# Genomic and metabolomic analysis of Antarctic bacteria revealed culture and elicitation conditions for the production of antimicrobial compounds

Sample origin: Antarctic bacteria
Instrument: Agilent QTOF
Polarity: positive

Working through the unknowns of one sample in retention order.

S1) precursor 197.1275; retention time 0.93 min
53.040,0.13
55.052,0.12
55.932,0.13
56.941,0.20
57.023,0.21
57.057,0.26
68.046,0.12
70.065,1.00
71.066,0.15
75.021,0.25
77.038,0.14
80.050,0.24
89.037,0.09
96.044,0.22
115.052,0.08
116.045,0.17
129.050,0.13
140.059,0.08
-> Best ion formula, uncertain: C10H17N2O2+. Estimated probability 0.69.
Peaks: 53.040 = C4H5+ (C6H12N2O2 lost); 70.065 = C4H8N+ (C6H9NO2 lost); 77.038 = C6H5+ (C4H12N2O2 lost); 80.050 = C5H6N+ (C5H11NO2 lost); 89.037 = C7H5+ (C3H12N2O2 lost); 96.044 = C5H6NO+ (C5H11NO lost); 115.052 = C9H7+ (CH10N2O2 lost)

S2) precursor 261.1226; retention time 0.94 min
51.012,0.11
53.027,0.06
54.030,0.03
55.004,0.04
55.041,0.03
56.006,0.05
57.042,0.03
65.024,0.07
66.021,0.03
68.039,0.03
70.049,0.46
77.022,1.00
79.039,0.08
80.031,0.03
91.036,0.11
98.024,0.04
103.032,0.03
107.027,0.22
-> [M+H]+ of C14H16N2O3; probably cyclo(tyrosyl-prolyl), O=C1NC(Cc2ccc(O)cc2)C(=O)N2CCCC12 or a near isomer. Likely class: Carboxylic acids and derivatives. This scan alone may not settle the call. Estimated probability 0.86.
Peaks: 65.024 = CH5O3+ (C13H12N2 lost); 77.022 = C2H5O3+ (C12H12N2 lost); 79.039 = C2H7O3+ (C12H10N2 lost)
Ranked candidates for C14H16N2O3 [M+H]+: cyclo(tyrosyl-prolyl), O=C1NC(Cc2ccc(O)cc2)C(=O)N2CCCC12 (86%); none of these (14%)

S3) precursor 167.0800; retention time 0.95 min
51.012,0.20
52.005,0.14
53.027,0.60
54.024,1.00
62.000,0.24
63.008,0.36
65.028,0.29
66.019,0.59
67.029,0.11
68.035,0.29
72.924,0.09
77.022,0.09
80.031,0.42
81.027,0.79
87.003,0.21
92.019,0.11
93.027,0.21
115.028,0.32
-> Low-mass fragments fit 67.029 C3H3N2+. No formula scored well. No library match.

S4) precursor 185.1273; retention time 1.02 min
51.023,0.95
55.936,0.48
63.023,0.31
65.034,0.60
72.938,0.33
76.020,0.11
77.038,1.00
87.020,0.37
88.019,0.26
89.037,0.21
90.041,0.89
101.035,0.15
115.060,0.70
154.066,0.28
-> Likely formula C9H16N2O2 ([M+H]+, ion C9H17N2O2+). This scan alone may not settle the call. Estimated probability 0.71.
Peaks: 51.023 = C4H3+ (C5H14N2O2 lost); 63.023 = C5H3+ (C4H14N2O2 lost); 77.038 = C6H5+ (C3H12N2O2 lost); 87.020 = C2H3N2O2+ (C7H14 lost); 89.037 = C7H5+ (C2H12N2O2 lost); 101.035 = C3H5N2O2+ (C6H12 lost)

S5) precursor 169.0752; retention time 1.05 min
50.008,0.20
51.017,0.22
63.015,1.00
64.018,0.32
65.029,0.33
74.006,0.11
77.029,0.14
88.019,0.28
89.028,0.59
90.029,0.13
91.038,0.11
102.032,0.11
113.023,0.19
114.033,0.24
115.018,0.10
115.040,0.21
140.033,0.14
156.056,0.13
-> The ion is C11H9N2+. This scan alone may not settle the call. Some main peaks are unassigned, so the spectrum may be mixed.

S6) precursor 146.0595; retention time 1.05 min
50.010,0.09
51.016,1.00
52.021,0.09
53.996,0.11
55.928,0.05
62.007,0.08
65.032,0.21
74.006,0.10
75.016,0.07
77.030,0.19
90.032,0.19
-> The ion is C9H8NO+. Some main peaks are unassigned, so the spectrum may be mixed.

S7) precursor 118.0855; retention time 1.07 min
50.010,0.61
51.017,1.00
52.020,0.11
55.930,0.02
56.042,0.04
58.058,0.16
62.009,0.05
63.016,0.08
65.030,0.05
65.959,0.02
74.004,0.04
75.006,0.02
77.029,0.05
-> The ion is C5H12NO2+. This scan alone may not settle the call. Some main peaks are unassigned, so the spectrum may be mixed.

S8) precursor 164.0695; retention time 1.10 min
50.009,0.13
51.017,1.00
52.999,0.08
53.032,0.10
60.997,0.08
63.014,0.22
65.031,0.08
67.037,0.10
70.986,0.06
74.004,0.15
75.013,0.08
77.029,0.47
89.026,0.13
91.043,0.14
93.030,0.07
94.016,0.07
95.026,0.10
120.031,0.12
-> Best ion formula, uncertain: C9H10NO2+. This scan alone may not settle the call. Some main peaks are unassigned, so the spectrum may be mixed.

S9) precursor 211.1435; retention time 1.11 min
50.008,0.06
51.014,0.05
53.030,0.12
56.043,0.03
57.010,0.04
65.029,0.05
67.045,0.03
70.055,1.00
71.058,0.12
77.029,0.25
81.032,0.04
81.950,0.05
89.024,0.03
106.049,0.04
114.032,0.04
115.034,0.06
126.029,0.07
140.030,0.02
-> Best ion formula, uncertain: C11H19N2O2+. This scan alone may not settle the call. Some main peaks are unassigned, so the spectrum may be mixed.

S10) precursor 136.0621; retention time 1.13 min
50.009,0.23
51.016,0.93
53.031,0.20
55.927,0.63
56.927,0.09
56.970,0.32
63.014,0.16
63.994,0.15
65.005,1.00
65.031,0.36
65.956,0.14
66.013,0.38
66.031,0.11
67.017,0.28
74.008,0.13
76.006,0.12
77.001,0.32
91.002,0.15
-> Best ion formula, uncertain: C5H6N5+. This scan alone may not settle the call. Some main peaks are unassigned, so the spectrum may be mixed.

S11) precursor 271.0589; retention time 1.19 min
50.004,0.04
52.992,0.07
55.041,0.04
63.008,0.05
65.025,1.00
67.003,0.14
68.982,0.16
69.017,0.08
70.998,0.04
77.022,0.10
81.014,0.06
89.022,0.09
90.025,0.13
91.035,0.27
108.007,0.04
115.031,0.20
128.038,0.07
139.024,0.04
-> Best ion formula, uncertain: C15H11O5+. This scan alone may not settle the call. Some main peaks are unassigned, so the spectrum may be mixed.

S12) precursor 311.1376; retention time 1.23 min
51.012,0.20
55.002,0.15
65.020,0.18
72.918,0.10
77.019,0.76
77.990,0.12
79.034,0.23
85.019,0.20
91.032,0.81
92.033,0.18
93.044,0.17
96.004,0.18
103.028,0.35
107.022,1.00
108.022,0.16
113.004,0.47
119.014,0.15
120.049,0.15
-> The ion is C18H19N2O3+. This scan alone may not settle the call. Some main peaks are unassigned, so the spectrum may be mixed.

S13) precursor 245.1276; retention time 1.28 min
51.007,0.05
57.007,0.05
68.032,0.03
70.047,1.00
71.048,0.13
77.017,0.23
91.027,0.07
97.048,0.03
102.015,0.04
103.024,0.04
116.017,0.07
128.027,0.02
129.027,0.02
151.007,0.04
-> Best ion formula, uncertain: C14H17N2O2+. This scan alone may not settle the call. Some main peaks are unassigned, so the spectrum may be mixed.

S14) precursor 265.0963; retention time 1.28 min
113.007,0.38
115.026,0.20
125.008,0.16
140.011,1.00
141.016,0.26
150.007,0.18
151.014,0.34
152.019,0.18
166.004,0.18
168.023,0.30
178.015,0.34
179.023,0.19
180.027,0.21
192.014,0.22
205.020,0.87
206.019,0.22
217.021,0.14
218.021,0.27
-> Best ion formula, uncertain: C16H13N2O2+. This scan alone may not settle the call. Some main peaks are unassigned, so the spectrum may be mixed.

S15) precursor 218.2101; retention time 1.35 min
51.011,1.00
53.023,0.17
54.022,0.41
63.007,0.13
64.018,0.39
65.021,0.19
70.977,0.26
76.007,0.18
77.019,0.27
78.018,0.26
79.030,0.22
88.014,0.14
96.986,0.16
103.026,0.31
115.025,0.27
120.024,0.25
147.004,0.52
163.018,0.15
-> Best ion formula, uncertain: C12H28NO2+. Some main peaks are unassigned, so the spectrum may be mixed.

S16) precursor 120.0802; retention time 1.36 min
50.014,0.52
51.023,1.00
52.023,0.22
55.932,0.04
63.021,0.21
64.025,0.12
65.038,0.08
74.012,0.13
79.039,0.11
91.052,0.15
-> The ion is C8H10N+. This scan alone may not settle the call. Estimated probability 0.95.
Peaks: 51.023 = C4H3+ (C4H7N lost); 65.038 = C5H5+ (C3H5N lost)

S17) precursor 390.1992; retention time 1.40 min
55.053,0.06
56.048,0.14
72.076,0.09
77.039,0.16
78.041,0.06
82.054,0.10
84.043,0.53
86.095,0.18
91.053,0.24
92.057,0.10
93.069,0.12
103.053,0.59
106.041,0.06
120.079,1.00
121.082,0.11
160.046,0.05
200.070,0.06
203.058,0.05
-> Best ion formula, uncertain: C20H28N3O5+. Estimated probability 0.51.
Peaks: 55.053 = C4H7+; 56.048 = C3H6N+; 77.039 = C6H5+; 84.043 = C4H6NO+; 86.095 = C5H12N+; 91.053 = C7H7+; 93.069 = C7H9+; 103.053 = C8H7+; 120.079 = C8H10N+; 200.070 = C12H10NO2+ (C8H18N2O3 lost)

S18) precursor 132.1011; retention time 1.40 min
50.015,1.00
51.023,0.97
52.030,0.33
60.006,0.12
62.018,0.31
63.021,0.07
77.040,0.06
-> The ion is C6H14NO2+. This scan alone may not settle the call. Estimated probability 0.95.
Peaks: 51.023 = C4H3+ (C2H11NO2 lost)

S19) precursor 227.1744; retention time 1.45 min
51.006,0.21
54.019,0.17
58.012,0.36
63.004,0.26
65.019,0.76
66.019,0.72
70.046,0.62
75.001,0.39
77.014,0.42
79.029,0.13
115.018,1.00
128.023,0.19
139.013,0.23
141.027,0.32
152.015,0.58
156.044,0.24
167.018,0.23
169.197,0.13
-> Best ion formula, uncertain: C12H23N2O2+. This scan alone may not settle the call. Some main peaks are unassigned, so the spectrum may be mixed.

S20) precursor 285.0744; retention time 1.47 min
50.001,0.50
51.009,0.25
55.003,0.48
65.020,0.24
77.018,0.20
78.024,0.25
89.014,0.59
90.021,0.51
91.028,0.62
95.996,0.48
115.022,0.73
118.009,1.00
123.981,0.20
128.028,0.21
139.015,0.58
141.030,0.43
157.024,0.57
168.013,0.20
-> The ion is C16H13O5+. This scan alone may not settle the call. Some main peaks are unassigned, so the spectrum may be mixed.

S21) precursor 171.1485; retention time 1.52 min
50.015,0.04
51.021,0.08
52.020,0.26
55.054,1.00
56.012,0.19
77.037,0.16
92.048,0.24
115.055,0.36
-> Best ion formula, uncertain: C9H19N2O+. Estimated probability 0.51.
Peaks: 51.021 = C4H3+ (C5H16N2O lost); 55.054 = C4H7+ (C5H12N2O lost); 56.012 = C2H2NO+ (C7H17N lost); 77.037 = C6H5+ (C3H14N2O lost); 92.048 = C6H6N+ (C3H13NO lost)

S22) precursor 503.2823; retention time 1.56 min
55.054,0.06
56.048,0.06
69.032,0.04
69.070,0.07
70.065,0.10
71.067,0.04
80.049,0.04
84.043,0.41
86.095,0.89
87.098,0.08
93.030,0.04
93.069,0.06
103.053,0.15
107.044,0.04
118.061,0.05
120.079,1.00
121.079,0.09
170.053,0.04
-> Low-mass fragments fit 86.095 C5H12N+, 70.065 C4H8N+, 69.070 C5H9+, 56.048 C3H6N+, 55.054 C4H7+. No formula scored well. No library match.

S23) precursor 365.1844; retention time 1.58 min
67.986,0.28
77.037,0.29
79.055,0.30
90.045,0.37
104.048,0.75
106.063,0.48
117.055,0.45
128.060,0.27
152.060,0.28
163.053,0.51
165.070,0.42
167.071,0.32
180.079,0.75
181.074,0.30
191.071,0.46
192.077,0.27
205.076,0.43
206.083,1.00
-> Best ion formula, uncertain: C22H25N2O3+. Estimated probability 0.86.
Peaks: 77.037 = C6H5+; 79.055 = C6H7+; 104.048 = C7H6N+; 117.055 = C5H9O3+; 163.053 = C13H7+; 165.070 = C13H9+; 167.071 = C9H11O3+ (C13H14N2 lost); 180.079 = C13H10N+ (C9H15NO3 lost); 181.074 = C12H9N2+ (C10H16O3 lost); 205.076 = C14H9N2+ (C8H16O3 lost)
Ranked candidates for C22H24N2O3 [M+H]+: tribuzone, CC(C)(C)C(=O)CCC1C(=O)N(c2ccccc2)N(c2ccccc2)C1=O (25%); CCOC1C(C(=O)OC(C#N)c2cccc(Nc3ccccc3)c2)C1(C)C (9%); COC1(C)C(C(=O)OC(C#N)c2cccc(Nc3ccccc3)c2)C1(C)C (5%); none of these (61%)

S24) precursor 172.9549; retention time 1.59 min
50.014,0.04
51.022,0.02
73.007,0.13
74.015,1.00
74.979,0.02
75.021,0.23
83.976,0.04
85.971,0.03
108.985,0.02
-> Candidate ion formulas, none certain: C7H3Cl2O+ 0.93. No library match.

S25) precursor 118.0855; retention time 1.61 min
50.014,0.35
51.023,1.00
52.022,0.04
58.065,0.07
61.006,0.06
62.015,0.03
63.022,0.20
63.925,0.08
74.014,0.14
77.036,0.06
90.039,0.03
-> Best ion formula, uncertain: C5H12NO2+. Likely class: Carboxylic acids and derivatives. Estimated probability 0.67.
Peaks: 51.023 = C4H3+ (CH9NO2 lost); 58.065 = C3H8N+ (C2H4O2 lost)
